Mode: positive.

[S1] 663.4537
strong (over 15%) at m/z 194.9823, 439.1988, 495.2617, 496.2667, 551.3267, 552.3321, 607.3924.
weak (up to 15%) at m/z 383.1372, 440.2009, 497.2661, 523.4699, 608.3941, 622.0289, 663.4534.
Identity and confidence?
Ion formula C42H64O4P+; adduct and structure open. This scan alone may not settle the call. Eluted at 7.0 min.

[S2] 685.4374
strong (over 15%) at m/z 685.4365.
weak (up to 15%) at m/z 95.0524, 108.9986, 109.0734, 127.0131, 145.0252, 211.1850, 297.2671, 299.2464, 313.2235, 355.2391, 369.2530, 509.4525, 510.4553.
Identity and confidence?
Ion formula C42H63NaO4P+; adduct and structure open. This ion alone may not settle the call. Eluted at 7.0 min.

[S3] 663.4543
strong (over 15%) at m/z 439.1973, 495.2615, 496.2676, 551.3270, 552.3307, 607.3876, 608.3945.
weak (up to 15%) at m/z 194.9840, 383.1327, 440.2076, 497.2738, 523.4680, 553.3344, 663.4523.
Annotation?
Ion formula C42H64O4P+; adduct and structure open. This scan alone may not settle the call. Eluted at 7.0 min.

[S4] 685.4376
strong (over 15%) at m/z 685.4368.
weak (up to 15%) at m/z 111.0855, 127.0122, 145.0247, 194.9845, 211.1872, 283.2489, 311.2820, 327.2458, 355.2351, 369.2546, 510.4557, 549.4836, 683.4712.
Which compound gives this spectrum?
Best ion formula, uncertain: C37H67O7P2+. This scan alone may not settle the call. Eluted at 7.0 min.

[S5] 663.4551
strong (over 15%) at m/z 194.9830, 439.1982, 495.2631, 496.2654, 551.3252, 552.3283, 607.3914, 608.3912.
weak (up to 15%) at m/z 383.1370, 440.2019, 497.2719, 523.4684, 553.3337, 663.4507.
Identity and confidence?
Ion formula C42H64O4P+; adduct and structure open. This scan alone may not settle the call. Eluted at 7.0 min.

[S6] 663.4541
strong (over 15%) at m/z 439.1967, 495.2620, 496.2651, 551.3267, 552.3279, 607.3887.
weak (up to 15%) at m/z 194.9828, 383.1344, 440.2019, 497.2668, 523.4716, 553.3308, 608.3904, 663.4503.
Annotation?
Ion formula C42H64O4P+; adduct and structure open. This scan alone may not settle the call. Eluted at 7.1 min.

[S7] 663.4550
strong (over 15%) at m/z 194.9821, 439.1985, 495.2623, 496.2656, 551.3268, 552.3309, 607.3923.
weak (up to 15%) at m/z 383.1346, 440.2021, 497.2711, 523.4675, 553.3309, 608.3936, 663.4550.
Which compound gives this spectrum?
Ion formula C42H64O4P+; adduct and structure open. This scan alone may not settle the call. Eluted at 7.1 min.

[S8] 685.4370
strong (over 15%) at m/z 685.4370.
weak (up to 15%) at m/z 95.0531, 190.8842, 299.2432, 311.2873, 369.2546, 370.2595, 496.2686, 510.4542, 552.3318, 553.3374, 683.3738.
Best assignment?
Best ion formula, uncertain: C37H67O7P2+. This scan alone may not settle the call. Eluted at 7.2 min.

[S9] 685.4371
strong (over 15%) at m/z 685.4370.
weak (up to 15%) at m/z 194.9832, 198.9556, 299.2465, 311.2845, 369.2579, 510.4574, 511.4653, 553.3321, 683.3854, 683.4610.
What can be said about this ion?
Best ion formula, uncertain: C37H67O7P2+. This scan alone may not settle the call. Eluted at 7.2 min.

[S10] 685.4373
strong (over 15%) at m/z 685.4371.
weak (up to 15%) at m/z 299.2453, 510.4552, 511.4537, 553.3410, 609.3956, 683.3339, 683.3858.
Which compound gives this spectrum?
Best ion formula, uncertain: C37H67O7P2+. This scan alone may not settle the call. Eluted at 7.2 min.

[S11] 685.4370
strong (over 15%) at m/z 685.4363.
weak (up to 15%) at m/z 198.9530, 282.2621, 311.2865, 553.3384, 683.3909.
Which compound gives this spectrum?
Best ion formula, uncertain: C37H67O7P2+. This scan alone may not settle the call. Eluted at 7.3 min.

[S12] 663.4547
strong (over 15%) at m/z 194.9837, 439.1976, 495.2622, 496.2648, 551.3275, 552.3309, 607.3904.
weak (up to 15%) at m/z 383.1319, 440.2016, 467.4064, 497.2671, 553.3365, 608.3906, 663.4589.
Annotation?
Ion formula C42H64O4P+; adduct and structure open. This scan alone may not settle the call. Eluted at 7.3 min.

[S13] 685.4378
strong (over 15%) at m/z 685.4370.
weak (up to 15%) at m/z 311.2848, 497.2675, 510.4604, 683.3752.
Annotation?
Best ion formula, uncertain: C37H67O7P2+. This scan alone may not settle the call. Eluted at 7.3 min.

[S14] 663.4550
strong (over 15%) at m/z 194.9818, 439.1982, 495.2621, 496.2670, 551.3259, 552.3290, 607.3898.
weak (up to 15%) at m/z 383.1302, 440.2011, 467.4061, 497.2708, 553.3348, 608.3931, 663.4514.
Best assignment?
Ion formula C42H64O4P+; adduct and structure open. This scan alone may not settle the call. Eluted at 7.3 min.

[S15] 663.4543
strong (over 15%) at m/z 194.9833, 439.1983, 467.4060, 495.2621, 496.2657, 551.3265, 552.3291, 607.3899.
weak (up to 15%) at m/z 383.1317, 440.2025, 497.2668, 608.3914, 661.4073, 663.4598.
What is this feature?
Ion formula C42H64O4P+; adduct and structure open. This scan alone may not settle the call. Eluted at 7.5 min.

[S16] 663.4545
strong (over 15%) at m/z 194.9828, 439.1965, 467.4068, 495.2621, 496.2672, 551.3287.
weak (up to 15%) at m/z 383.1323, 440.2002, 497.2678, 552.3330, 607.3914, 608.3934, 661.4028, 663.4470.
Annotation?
Best ion formula, uncertain: C42H64O4P+. Eluted at 7.5 min.

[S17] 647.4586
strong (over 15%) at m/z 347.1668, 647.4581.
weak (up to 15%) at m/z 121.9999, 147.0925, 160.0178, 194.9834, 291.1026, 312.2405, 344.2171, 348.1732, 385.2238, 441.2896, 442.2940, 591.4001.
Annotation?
Best ion formula, uncertain: C42H64O3P+. This scan alone may not settle the call. Eluted at 7.5 min.

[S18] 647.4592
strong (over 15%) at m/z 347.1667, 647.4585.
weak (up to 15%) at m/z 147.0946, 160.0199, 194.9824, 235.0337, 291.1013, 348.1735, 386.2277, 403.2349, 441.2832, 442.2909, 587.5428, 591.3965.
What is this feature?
Ion formula C42H64O3P+; adduct and structure open. This scan alone may not settle the call. Eluted at 7.5 min.

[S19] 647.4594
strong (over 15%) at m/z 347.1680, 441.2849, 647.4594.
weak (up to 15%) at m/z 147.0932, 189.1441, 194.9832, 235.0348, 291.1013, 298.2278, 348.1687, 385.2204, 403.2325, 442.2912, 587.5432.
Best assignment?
Ion formula C42H64O3P+; adduct and structure open. This scan alone may not settle the call. Eluted at 7.5 min.

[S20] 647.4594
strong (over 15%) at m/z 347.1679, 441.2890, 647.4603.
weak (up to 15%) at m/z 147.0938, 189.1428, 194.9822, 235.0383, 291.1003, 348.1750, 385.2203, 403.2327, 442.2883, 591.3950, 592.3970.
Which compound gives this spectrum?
Ion formula C42H64O3P+; adduct and structure open. This scan alone may not settle the call. Eluted at 7.6 min.

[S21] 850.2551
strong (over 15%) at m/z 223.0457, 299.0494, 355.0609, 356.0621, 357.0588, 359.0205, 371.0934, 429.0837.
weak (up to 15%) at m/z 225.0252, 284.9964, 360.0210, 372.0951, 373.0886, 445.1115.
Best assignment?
Best ion formula, uncertain: C42H44NO18+. This ion alone may not settle the call. Estimated probability 0.79. Eluted at 7.6 min.
Annotated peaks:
  445.1115 = C22H21O10+
  429.0837 = C24H15NO7+•
  284.9964 = C6H7NO12+•
  223.0457 = C7H11O8+

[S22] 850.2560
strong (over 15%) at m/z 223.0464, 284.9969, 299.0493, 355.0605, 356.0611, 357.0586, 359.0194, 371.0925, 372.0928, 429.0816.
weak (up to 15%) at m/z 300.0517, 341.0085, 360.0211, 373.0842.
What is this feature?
Best ion formula, uncertain: C42H44NO18+. This ion alone may not settle the call. Estimated probability 0.80. Eluted at 7.6 min.
Annotated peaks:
  429.0816 = C21H17O10+
  372.0928 = C15H18NO10+
  371.0925 = C23H15O5+
  284.9969 = C6H7NO12+•

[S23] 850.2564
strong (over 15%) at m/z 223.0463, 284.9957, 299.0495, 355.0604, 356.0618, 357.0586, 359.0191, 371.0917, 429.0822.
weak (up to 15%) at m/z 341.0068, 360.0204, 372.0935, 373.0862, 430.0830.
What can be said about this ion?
Best ion formula, uncertain: C42H44NO18+. This ion alone may not settle the call. Estimated probability 0.78. Eluted at 7.6 min.
Annotated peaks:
  430.0830 = C13H20NO15+
  429.0822 = C21H17O10+
  371.0917 = C23H15O5+
  284.9957 = C6H7NO12+•

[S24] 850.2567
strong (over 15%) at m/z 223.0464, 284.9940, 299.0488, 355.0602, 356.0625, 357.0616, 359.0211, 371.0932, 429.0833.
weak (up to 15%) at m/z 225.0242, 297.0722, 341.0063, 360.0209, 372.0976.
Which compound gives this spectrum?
Best ion formula, uncertain: C42H44NO18+. This ion alone may not settle the call. Estimated probability 0.78. Eluted at 7.7 min.
Annotated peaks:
  429.0833 = C24H15NO7+•
  360.0209 = C12H10NO12+
  357.0616 = C18H13O8+
  284.9940 = C3H9O15+
  225.0242 = C6H9O9+

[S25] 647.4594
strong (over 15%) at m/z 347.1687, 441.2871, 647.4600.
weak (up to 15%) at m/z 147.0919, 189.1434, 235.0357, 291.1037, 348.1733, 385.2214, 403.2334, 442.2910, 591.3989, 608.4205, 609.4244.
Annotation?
Best ion formula, uncertain: C42H64O3P+. This spectrum alone may not be enough to confirm it. Eluted at 7.9 min.

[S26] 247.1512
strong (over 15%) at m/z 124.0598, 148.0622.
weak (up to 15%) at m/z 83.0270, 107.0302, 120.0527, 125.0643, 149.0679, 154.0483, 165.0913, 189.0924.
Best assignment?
Not annotated. Eluted at 8.0 min.

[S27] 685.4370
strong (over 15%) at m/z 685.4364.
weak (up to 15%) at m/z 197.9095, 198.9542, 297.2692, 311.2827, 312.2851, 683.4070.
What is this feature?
Best ion formula, uncertain: C42H63NaO4P+. This ion alone may not settle the call. Eluted at 8.1 min.

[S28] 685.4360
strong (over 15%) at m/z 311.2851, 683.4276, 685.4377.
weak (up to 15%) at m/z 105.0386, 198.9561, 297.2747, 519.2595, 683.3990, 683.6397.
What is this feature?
Best ion formula, uncertain: C42H63NaO4P+. This ion alone may not settle the call. Eluted at 8.2 min.

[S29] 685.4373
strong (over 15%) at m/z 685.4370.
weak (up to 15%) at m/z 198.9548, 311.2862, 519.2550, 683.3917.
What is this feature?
Ion formula C42H63NaO4P+; adduct and structure open. This ion alone may not settle the call. Eluted at 8.2 min.

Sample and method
Organism or sample type: Micrococcus sp.
Mass spectrometer: impact HD
Preparation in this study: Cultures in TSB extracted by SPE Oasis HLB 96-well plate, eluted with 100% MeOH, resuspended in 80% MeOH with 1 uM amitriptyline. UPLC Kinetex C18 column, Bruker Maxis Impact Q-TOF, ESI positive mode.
Medium: TSB
Material: culture extract of skin isolate
Setting: human skin isolate
Extract: SPE HLB, 100% MeOH elution
Project: Human Skin Microbiome Isolates
Keywords: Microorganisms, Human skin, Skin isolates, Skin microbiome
